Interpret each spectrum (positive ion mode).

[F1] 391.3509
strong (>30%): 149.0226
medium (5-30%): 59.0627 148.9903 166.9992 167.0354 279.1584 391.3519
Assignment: Best ion formula, uncertain: C21H47N2O4+. This ion alone may not settle the call. Elutes at 2.2 min.

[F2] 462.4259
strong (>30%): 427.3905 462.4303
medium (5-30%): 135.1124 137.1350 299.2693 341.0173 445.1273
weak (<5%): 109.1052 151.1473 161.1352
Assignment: Losses from the precursor: H2O + NH3 to 427.3905. Low-mass fragments fit 135.1124 C5H15N2O2+. No confident formula. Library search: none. Elutes at 5.2 min.

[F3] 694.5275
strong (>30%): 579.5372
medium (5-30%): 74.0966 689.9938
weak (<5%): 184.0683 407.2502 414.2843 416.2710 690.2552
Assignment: Likely inorganic or metal-containing ion. Elutes at 5.0 min.

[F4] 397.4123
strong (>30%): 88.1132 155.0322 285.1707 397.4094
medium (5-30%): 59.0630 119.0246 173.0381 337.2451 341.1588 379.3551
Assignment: Low-mass fragments fit 88.1132 C5H14N+. No confident formula. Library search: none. Elutes at 3.8 min.

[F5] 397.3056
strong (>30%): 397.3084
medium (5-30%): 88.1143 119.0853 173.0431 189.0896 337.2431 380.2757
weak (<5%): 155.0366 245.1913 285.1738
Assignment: Low-mass fragments fit 119.0853 C9H11+. No confident formula. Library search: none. Elutes at 3.5 min.

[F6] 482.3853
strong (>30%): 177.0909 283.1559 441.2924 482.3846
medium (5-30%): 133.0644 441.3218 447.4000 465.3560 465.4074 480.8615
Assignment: Best ion formula, uncertain: C28H52NO5+. Elutes at 4.5 min.
Peaks:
  482.3846 C28H52NO5+ precursor
  465.3560 C28H49O5+
  283.1559 C15H23O5+
  177.0909 C11H13O2+
  133.0644 C9H9O+

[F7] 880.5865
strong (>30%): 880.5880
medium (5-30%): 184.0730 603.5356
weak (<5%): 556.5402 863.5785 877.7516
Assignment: Best ion formula, uncertain: C45H87NO13P+. Likely class: Glycerophospholipids. Elutes at 5.9 min.
Peaks:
  880.5880 C45H87NO13P+ precursor
  603.5356 C39H71O4+
  184.0730 C5H15NO4P+

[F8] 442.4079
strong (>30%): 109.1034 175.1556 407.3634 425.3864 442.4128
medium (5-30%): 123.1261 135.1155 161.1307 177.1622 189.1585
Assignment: No confident formula. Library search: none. Elutes at 6.1 min.

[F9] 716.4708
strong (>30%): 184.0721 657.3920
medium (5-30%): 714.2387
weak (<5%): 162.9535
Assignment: Tentatively the lipid PC 28:0 (C36H72NO8P, [M+K]+). Elutes at 5.2 min.
Peaks:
  657.3920 C33H63KO8P+
  184.0721 C9H12O4+•

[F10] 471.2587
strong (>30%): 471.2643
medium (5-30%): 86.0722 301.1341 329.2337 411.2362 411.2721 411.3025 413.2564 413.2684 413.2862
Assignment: Losses from the precursor: C2H4O2 to 411.2362. No confident formula. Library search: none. Elutes at 3.3 min.

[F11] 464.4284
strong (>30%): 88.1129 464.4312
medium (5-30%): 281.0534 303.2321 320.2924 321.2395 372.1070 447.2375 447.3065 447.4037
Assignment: Losses from the precursor: NH3 to 447.4037. Low-mass fragments fit 88.1129 C5H14N+. No confident formula. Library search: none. Elutes at 2.1 min.

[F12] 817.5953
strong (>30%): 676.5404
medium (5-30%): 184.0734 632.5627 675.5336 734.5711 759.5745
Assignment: Best ion formula, uncertain: C48H83NO7P+. The selected precursor is its M+1 isotope peak. Elutes at 6.5 min.

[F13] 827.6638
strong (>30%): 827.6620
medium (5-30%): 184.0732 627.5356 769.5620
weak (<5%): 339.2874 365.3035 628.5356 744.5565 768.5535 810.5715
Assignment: Best ion formula, uncertain: C47H92N2O7P+. Elutes at 6.0 min.
Peaks:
  827.6620 C47H92N2O7P+ precursor
  339.2874 C21H39O3+
  184.0732 C5H15NO4P+

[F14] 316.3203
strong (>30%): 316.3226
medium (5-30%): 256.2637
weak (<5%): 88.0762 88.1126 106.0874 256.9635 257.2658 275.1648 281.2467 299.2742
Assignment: Tentative formulas, best first: C19H42NO2+ (score 0.55, explains 32%). If right, neutral C19H41NO2, [M+H]+. Assuming C19H42NO2+: peaks explained: 256.2637 C16H34NO+, 106.0874 C4H12NO2+, 88.1126 C5H14N+, 88.0762 C4H10NO+. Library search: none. Elutes at 2.5 min.

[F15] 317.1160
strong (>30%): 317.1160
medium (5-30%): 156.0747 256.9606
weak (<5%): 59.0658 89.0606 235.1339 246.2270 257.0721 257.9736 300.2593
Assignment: Best ion formula, uncertain: C16H22KO4+. This ion alone may not settle the call. Elutes at 3.4 min.

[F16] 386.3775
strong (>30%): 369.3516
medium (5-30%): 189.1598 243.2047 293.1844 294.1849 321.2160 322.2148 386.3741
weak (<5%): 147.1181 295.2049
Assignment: Losses from the precursor: NH3 to 369.3516. Tentative formulas, best first: C27H48N+ (score 0.60, explains 28%). If right, neutral C27H47N, [M+H]+. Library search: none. Elutes at 6.0 min.

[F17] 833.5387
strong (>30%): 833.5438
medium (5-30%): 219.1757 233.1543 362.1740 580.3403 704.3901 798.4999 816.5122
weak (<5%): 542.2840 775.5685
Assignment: Losses from the precursor: NH3 to 816.5122, H2O + NH3 to 798.4999. No confident formula. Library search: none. Elutes at 4.9 min.

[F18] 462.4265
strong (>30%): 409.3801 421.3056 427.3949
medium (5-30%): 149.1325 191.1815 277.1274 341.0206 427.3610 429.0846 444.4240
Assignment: Low-mass fragments fit 149.1325 C11H17+. No confident formula. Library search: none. Elutes at 4.0 min.

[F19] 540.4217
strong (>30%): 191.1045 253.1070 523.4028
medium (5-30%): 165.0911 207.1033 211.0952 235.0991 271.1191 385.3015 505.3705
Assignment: Best ion formula, uncertain: C31H58NO6+. Elutes at 3.6 min.
Peaks:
  523.4028 C31H55O6+
  271.1191 C13H19O6+
  253.1070 C13H17O5+
  211.0952 C11H15O4+
  165.0911 C10H13O2+

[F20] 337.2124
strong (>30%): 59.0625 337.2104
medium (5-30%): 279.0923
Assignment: Best ion formula, uncertain: C18H29N2O4+. Some main peaks are unassigned, so the spectrum may be mixed. Elutes at 3.4 min.

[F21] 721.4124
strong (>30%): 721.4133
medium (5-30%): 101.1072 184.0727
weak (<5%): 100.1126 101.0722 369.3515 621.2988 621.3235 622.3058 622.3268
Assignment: Low-mass fragments fit 101.1072 C5H13N2+, 100.1126 C6H14N+. No confident formula. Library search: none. Elutes at 4.7 min.

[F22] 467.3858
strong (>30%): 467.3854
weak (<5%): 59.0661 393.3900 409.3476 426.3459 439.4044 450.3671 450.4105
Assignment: Best ion formula, uncertain: C30H52NaO2+. This ion alone may not settle the call. Elutes at 5.2 min.

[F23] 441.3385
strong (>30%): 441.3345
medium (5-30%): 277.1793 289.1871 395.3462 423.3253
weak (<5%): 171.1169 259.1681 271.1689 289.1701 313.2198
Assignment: Best ion formula, uncertain: C29H45O3+. Elutes at 2.9 min.
Peaks:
  441.3345 C29H45O3+ precursor
  423.3253 C29H43O2+
  277.1793 C17H25O3+
  271.1689 C18H23O2+
  259.1681 C17H23O2+
  171.1169 C13H15+

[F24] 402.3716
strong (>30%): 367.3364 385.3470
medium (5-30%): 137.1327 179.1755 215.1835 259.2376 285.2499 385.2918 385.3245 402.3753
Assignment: Tentative formulas, best first: C27H48NO+ (score 0.57, explains 39%). If right, neutral C27H47NO, [M+H]+. Assuming C27H48NO+: fragment formulas: 385.3470 C27H45O+, 367.3364 C27H43+, 137.1327 C10H17+. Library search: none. Elutes at 5.3 min.

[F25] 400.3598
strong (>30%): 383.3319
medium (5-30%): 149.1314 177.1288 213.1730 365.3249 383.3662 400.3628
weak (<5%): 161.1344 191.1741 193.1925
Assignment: Losses from the precursor: NH3 to 383.3319. Tentative formulas, best first: C27H46NO+ (score 0.74, explains 33%). If right, neutral C27H45NO, [M+H]+. Assuming C27H46NO+: peaks explained: 383.3319 C27H43O+, 177.1288 C12H17O+. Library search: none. Elutes at 5.6 min.

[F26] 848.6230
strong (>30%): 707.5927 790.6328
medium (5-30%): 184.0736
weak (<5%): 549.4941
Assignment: Best ion formula, uncertain: C49H87NO8P+. Elutes at 7.7 min.

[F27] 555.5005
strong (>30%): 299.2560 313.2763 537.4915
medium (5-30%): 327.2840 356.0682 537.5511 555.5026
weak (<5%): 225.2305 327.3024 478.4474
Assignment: Best ion formula, uncertain: C34H67O5+. Elutes at 7.6 min.
Peaks:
  555.5026 C34H67O5+ precursor
  537.4915 C34H65O4+
  313.2763 C19H37O3+

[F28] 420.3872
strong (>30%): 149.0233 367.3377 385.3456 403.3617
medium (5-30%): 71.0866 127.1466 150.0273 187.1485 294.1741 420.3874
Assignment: Likely formula C27H46O2 ([M+NH4]+, ion C27H50NO2+). Likely class: Steroids and steroid derivatives. Elutes at 4.5 min.
Ranked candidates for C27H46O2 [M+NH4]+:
  5Alpha-Cholestan-3Beta-Ol-6-One, CC(C)CCCC(C)C1CCC2C3CC(=O)C4CC(O)CCC4(C)C3CCC12C, p=8%
  7alpha-hydroxy-5beta-cholestan-3-one, CC(C)CCCC(C)C1CCC2C3C(O)CC4CC(=O)CCC4(C)C3CCC12C, p=7%
  15-ketocholestane, CC(C)CCCC(C)C1CC(=O)C2C3CCC4CC(O)CCC4(C)C3CCC12C, p=7%
  something else, p=78%
Peaks:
  420.3874 C27H50NO2+ precursor
  385.3456 C27H45O+
  367.3377 C27H43+
  187.1485 C14H19+
  71.0866 C5H11+

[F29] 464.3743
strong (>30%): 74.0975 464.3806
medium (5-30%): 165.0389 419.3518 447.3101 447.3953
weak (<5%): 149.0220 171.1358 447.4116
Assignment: Losses from the precursor: CH3NO to 419.3518. Low-mass fragments fit 74.0975 C4H12N+. No confident formula. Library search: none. Elutes at 5.1 min.

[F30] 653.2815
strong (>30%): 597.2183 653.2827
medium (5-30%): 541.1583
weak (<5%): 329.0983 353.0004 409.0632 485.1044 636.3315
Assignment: Losses from the precursor: C4H8 to 597.2183. Tentative formulas, best first: C32H45O14+ (score 0.40, explains 80%). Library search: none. Elutes at 3.7 min.

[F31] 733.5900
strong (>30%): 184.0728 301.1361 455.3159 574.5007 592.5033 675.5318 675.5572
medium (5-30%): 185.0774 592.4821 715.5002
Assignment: Tentative formulas, best first: C40H82N2O7P+ (score 0.08, explains 87%). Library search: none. Elutes at 5.2 min.

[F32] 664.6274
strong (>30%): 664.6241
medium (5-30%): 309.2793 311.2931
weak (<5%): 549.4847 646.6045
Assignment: Likely formula C42H82NO4 ([M]+, ion C42H82NO4+). Elutes at 7.1 min.
Ranked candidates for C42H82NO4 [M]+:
  CCCCCCCCC=CCCCCCCCC(=O)OCC[N+](C)(C)CCOC(=O)CCCCCCCCCCCCCCCCC (in silico), p=14%
  something else, p=86%
Peaks:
  664.6241 C42H82NO4+ precursor
  549.4847 C35H65O4+
  311.2931 C20H39O2+
  309.2793 C20H37O2+

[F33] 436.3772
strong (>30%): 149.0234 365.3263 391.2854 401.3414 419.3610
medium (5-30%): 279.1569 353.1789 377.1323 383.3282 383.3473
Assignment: Best ion formula, uncertain: C27H50NO3+. A better scan would help confirm this. Elutes at 3.7 min.

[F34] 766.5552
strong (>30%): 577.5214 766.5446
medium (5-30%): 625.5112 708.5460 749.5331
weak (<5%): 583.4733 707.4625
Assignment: Best ion formula, uncertain: C40H81NO10P+. Elutes at 6.0 min.
Peaks:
  749.5331 C40H78O10P+
  577.5214 C37H69O4+

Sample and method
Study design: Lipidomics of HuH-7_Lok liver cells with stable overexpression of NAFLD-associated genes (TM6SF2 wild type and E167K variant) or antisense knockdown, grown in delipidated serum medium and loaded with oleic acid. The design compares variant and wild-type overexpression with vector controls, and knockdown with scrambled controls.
Run details: method: positive mode QTOF; run type: pooled QC
Study: Metabolomics Workbench ST000680 - GNPS - Functional genomics study on Non Alcoholic fatty liver disease (NAFLD) - part III
Accession: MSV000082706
